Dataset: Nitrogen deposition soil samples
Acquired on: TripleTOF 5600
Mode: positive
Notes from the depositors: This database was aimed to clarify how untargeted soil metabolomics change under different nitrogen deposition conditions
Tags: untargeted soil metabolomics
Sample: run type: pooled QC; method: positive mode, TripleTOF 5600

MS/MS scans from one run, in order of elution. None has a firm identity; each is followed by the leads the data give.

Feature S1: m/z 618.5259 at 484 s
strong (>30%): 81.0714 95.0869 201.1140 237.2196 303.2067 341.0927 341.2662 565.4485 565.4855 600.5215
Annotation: Low-mass fragments fit 95.0869 C7H11+. No formula scored well. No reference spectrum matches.

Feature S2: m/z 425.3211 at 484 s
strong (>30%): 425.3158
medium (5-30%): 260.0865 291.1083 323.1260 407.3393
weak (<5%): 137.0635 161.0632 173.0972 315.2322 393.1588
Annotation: No formula scored well. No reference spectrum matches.

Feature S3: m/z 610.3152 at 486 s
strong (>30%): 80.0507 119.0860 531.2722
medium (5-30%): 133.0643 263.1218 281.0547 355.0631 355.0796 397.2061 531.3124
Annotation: Low-mass fragments fit 119.0860 C9H11+, 80.0507 C5H6N+. No formula scored well. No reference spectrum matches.
